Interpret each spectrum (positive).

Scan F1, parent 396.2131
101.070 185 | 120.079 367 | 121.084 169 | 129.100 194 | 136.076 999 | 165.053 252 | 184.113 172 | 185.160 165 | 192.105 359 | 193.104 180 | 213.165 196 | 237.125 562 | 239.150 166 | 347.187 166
Low-mass fragments fit 101.070 C4H9N2O+. No confident formula. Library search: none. tR 3.2 min.

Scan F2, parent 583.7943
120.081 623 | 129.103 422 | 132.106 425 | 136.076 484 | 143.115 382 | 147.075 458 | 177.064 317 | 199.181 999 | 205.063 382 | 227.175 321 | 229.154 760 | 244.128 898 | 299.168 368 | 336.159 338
Low-mass fragments fit 147.075 C5H11N2O3+. No confident formula. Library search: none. tR 4.2 min.

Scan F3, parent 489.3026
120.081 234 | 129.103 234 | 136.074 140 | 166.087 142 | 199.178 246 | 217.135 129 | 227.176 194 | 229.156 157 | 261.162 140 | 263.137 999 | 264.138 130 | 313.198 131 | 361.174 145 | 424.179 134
Ion C26H41N4O5+, likely [M+H]+ of C26H40N4O5; structure open. A better scan would help confirm this. tR 4.9 min.
Candidates for C26H40N4O5 [M+H]+, with the chance of each: CCC(C)C(NC(=O)C(N)CC(C)C)C(=O)N1CCCC1C(=O)NC(Cc1ccccc1)C(=O)O (in silico) (0.05); CCC(C)C(N)C(=O)NC(C(=O)N1CCCC1C(=O)NC(Cc1ccccc1)C(=O)O)C(C)CC (in silico) (0.03); CC(C)CC(N)C(=O)NC(CC(C)C)C(=O)N1CCCC1C(=O)NC(Cc1ccccc1)C(=O)O (in silico) (0.03); CCC(C)C(N)C(=O)NC(CC(C)C)C(=O)N1CCCC1C(=O)NC(Cc1ccccc1)C(=O)O (in silico) (0.03); none of these (0.86)
Peaks: m/z 120.081 C8H10N+; m/z 129.103 C6H13N2O+; m/z 166.087 C9H12NO2+; m/z 217.135 C13H17N2O+; m/z 227.176 C12H23N2O2+; m/z 229.156 C11H21N2O3+; m/z 361.174 C19H25N2O5+

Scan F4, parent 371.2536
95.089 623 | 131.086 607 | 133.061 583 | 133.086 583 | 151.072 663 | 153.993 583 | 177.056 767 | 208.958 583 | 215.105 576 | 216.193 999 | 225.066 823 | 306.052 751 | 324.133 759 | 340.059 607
Ion formula probably C24H35O3+. A better scan would help confirm this. Much of the strong signal is not assigned to this ion. tR 5.9 min.

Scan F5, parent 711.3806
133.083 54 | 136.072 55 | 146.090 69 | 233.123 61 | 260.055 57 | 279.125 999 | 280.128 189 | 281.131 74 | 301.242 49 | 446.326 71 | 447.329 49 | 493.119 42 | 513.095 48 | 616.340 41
No confident formula. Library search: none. tR 6.8 min.

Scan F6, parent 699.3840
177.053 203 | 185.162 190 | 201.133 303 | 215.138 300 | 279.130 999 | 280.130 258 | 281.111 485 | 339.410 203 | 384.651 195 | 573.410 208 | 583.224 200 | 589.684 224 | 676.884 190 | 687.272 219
No confident formula. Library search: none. tR 6.8 min.

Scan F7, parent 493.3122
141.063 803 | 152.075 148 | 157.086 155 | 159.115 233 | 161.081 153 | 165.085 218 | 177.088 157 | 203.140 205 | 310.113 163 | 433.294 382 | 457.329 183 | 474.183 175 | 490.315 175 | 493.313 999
Precursor loses C2H4O2 to 433.294. No confident formula. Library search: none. tR 7.2 min.

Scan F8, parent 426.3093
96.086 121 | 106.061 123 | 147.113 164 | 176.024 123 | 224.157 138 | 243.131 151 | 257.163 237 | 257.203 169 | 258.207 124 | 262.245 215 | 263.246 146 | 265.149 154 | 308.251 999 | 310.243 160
Candidate ion formulas, none certain: C26H40N3O2+, score 0.08. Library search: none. tR 7.6 min.

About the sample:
Source: Homo sapiens
MS platform: maXis
Study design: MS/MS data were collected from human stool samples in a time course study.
Method: maXis instrument, MS/MS
Material: stool
Title: Human Stool Study from Human Stool
